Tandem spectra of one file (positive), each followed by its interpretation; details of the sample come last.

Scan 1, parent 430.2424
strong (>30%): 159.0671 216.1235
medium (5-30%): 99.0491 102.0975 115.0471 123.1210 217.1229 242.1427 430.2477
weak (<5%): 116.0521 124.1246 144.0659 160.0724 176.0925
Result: [M+H]+ of C21H35NO8, probably COC(=O)CCC(=O)OCCN1C(C)(C)CC(OC(=O)CCC(=O)OC)CC1(C)C. Elutes at 194 s.
Structure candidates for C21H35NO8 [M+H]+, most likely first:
COC(=O)CCC(=O)OCCN1C(C)(C)CC(OC(=O)CCC(=O)OC)CC1(C)C 0.75
something else 0.25

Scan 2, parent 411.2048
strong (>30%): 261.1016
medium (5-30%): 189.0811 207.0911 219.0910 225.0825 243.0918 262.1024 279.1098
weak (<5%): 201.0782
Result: Formula candidates: C19H31N4O4S+ 0.11. Elutes at 255 s.

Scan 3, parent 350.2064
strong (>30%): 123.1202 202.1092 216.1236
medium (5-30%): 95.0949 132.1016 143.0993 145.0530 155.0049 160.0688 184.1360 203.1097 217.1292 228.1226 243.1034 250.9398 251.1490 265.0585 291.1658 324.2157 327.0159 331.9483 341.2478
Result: Best ion formula, uncertain: C18H28N3O4+. This scan alone may not settle the call. Elutes at 185 s.
Structure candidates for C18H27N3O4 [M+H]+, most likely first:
Ala-Phe-Leu, CC(C)CC(NC(=O)C(Cc1ccccc1)NC(=O)C(C)N)C(=O)O 0.09
Ala-Phe-Ile, CCC(C)C(NC(=O)C(Cc1ccccc1)NC(=O)C(C)N)C(=O)O 0.05
something else 0.86

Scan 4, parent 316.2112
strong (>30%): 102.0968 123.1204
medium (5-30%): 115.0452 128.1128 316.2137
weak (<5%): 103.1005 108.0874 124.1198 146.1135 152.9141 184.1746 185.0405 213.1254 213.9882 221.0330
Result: The ion is C16H30NO5+. This scan alone may not settle the call. Some main peaks are unassigned, so the spectrum may be mixed. Elutes at 140 s.

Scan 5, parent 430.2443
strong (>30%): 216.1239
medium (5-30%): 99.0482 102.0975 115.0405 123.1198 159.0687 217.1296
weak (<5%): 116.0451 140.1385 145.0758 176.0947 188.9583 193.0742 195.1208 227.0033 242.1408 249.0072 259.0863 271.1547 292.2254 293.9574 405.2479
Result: [M+H]+ of C21H35NO8; best candidate, uncertain: COC(=O)CCC(=O)OCCN1C(C)(C)CC(OC(=O)CCC(=O)OC)CC1(C)C. This scan alone may not settle the call. Elutes at 191 s.
Structure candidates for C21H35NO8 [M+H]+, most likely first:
COC(=O)CCC(=O)OCCN1C(C)(C)CC(OC(=O)CCC(=O)OC)CC1(C)C 0.58
something else 0.42

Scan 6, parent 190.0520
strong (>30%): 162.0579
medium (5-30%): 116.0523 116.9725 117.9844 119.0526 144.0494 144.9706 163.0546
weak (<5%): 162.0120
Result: The ion is C7H12NO3S+. This scan alone may not settle the call. Elutes at 75 s.

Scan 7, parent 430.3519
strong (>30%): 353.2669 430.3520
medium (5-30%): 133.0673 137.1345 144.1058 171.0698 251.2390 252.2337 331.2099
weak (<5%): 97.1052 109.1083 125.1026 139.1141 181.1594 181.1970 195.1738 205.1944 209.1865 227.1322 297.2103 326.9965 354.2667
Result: The ion is C24H48NO5+. This scan alone may not settle the call. Elutes at 305 s.

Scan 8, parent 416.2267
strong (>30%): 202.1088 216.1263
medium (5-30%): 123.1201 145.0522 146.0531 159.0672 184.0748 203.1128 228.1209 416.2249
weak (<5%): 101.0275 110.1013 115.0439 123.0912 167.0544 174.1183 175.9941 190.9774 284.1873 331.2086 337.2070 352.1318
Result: Ion C20H34NO8+, likely [M+H]+ of C20H33NO8; structure open. This scan alone may not settle the call. Elutes at 173 s.
Structure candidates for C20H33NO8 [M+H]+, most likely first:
COC(=O)CCC(=O)OCCN1C(C)(C)CC(OC(=O)CCC(=O)O)CC1(C)C (in silico) 0.16
something else 0.84

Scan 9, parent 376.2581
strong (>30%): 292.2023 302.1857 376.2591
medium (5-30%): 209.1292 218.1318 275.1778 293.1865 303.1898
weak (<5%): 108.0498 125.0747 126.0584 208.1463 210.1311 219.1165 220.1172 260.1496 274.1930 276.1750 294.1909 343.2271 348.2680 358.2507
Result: The ion is C21H34N3O3+. Likely class: Benzene and substituted derivatives. Elutes at 314 s.

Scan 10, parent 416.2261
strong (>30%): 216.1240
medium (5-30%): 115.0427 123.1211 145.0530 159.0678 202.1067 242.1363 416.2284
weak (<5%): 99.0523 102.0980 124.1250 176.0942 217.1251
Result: Ion C20H34NO8+, likely [M+H]+ of C20H33NO8; structure open. This scan alone may not settle the call. Elutes at 170 s.

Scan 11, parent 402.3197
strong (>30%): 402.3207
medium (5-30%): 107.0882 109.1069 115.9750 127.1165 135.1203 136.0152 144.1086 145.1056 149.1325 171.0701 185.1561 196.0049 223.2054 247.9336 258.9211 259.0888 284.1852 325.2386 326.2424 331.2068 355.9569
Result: The ion is C22H44NO5+. This scan alone may not settle the call. Elutes at 275 s.

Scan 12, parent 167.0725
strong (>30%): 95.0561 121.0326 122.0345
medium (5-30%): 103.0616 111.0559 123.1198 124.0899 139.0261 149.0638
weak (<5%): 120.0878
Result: Losses from the precursor: H2O to 149.0638, C2H6O to 121.0326. Elutes at 325 s.

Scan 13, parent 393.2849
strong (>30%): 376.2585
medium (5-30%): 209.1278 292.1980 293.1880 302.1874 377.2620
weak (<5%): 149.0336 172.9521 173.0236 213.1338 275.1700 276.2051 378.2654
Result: The ion is C21H37N4O3+. Another ion of the same compound would help confirm this. Elutes at 314 s.

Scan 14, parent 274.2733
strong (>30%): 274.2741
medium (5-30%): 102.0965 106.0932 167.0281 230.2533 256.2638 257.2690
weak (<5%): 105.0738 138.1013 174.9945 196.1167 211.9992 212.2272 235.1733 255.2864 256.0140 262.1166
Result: Best ion formula, uncertain: C16H36NO2+. Elutes at 297 s.

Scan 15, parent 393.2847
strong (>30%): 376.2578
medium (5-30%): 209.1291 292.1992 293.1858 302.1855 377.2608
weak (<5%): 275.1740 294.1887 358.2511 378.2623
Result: The ion is C21H37N4O3+. Another ion of the same compound would help confirm this. Elutes at 313 s.

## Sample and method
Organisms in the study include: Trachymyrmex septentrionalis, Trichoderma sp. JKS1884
Mass spectrometer: maXis
Treatment: PBS control
Extract: dichloromethane:methanol 2:1
Material: ants
Time: day 0
Title: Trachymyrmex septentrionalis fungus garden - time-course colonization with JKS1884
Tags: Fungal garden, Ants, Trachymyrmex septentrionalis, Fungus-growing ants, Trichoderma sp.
